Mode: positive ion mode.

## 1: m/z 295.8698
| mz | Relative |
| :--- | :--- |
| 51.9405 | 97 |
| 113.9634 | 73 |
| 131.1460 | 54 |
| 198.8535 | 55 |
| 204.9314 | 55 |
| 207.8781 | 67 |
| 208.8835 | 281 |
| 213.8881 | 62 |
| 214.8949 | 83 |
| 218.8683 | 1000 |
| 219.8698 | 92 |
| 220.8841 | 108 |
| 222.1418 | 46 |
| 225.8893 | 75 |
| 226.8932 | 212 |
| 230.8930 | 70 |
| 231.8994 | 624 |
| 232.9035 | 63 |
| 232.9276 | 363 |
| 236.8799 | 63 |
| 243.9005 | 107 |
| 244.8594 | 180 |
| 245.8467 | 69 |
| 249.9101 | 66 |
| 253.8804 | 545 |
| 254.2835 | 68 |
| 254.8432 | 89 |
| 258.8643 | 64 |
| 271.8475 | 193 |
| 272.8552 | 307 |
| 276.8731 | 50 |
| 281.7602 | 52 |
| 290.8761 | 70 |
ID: Likely inorganic or metal-containing ion. (p = 0.80). Retention time: 12.0 min.

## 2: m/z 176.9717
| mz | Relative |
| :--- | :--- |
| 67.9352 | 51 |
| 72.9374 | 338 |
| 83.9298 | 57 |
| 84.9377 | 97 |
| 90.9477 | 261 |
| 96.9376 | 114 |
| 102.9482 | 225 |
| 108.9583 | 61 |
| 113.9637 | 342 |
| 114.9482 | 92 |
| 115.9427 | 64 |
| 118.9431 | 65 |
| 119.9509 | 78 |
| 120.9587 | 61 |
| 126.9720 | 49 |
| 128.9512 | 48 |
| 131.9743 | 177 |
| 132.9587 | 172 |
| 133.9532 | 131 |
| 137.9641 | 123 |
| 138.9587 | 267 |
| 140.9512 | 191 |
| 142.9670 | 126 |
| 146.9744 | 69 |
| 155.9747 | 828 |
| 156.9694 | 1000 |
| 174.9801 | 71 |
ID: Likely inorganic or metal-containing ion. (p = 0.80). Retention time: 11.9 min.

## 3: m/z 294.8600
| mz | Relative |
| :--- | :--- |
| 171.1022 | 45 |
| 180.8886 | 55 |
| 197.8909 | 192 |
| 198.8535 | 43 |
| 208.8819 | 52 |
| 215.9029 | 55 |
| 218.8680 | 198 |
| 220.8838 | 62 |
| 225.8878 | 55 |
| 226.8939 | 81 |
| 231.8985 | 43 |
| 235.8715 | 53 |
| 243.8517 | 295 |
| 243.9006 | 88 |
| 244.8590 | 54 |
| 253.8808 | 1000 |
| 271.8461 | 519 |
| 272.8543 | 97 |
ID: Likely inorganic or metal-containing ion. (p = 0.80). Retention time: 12.1 min.

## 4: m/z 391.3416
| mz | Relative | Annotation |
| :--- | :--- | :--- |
| 57.0703 | 301 | C4H9+ |
| 68.0497 | 65 |  |
| 71.0859 | 315 | C5H11+ |
| 89.0598 | 1000 |  |
| 98.8516 | 54 |  |
| 107.1164 | 60 |  |
| 113.1240 | 55 |  |
| 133.0860 | 333 |  |
| 151.0960 | 67 | C6H15O4+ |
| 195.1231 | 95 | C8H19O5+ |
| 205.7600 | 62 |  |
| 271.7839 | 72 |  |
ID: Tentatively 2-[2-[2-(2-tetradecoxyethoxy)ethoxy]ethoxy]ethanol, CCCCCCCCCCCCCCOCCOCCOCCOCCO or a related isomer (C22H46O5, [M+H]+). (p = 0.67). Retention time: 8.0 min.
Chance of each structure for C22H46O5 [M+H]+: 2-[2-[2-(2-tetradecoxyethoxy)ethoxy]ethoxy]ethanol, CCCCCCCCCCCCCCOCCOCCOCCOCCO (67%); none of these (33%)

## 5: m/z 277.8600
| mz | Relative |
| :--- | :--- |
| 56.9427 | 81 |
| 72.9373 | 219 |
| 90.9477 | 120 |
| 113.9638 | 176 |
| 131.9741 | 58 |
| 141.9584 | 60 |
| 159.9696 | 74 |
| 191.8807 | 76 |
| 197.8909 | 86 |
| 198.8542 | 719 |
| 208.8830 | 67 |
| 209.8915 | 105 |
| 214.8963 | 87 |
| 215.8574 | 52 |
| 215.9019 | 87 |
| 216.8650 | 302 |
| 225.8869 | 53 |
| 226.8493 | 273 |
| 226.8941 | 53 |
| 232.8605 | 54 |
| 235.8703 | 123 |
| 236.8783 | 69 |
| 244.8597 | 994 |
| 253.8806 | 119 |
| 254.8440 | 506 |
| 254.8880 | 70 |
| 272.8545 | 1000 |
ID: Likely inorganic or metal-containing ion. (p = 0.80). Retention time: 11.9 min.

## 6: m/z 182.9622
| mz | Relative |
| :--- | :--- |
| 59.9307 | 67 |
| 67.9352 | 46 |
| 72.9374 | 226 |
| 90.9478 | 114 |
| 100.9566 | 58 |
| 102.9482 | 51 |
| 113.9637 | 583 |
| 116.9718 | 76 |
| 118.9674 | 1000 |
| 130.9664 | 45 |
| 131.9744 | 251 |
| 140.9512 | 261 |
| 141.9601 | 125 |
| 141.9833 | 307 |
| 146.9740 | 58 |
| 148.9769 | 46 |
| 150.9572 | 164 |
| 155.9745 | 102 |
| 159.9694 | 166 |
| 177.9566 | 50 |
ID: Likely inorganic or metal-containing ion. (p = 0.80). Retention time: 8.0 min.

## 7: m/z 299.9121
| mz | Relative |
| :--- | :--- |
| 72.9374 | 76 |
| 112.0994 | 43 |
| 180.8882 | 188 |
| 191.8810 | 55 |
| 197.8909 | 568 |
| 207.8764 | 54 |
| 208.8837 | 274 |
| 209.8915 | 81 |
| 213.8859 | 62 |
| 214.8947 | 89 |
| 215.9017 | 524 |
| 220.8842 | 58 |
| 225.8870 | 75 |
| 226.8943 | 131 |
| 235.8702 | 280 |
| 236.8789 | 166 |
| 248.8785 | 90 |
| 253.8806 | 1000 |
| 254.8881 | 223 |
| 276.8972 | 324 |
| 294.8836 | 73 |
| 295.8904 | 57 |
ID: Likely inorganic or metal-containing ion. (p = 0.80). Retention time: 12.0 min.

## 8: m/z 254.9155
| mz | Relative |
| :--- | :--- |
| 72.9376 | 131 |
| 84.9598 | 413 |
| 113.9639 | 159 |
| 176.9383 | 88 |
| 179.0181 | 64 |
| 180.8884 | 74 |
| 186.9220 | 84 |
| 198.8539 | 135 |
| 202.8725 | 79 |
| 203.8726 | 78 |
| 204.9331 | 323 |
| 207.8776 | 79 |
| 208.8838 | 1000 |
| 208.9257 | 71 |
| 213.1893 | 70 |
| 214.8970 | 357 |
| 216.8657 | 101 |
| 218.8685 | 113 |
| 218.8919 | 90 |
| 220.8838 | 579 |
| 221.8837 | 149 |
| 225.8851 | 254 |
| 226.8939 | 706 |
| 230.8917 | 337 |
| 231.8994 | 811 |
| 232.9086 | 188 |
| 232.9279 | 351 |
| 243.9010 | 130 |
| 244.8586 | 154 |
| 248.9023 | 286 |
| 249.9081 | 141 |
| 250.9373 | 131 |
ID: Likely inorganic or metal-containing ion. (p = 0.80). Retention time: 12.0 min.

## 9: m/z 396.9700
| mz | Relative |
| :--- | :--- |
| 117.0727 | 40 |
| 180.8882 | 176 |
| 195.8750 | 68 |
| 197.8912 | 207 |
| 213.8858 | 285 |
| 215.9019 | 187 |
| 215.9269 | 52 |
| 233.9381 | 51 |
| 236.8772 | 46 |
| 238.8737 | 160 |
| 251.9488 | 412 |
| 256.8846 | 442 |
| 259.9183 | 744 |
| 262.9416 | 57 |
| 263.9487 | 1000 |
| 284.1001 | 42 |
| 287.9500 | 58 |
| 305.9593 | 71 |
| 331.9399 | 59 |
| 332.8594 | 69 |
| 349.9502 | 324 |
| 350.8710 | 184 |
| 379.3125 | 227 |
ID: Likely inorganic or metal-containing ion. (p = 0.80). Retention time: 11.9 min.

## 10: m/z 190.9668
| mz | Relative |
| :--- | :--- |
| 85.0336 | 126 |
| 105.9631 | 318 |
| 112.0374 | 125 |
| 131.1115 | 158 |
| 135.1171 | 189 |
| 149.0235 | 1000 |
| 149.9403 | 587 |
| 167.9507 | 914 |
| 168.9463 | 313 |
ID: Likely inorganic or metal-containing ion. (p = 0.80). Retention time: 7.9 min.

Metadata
Mass spectrometer: Q Exactive
Method: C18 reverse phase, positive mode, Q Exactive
Run type: blank
Project: ONR Primary - Rat - plasma
Accession: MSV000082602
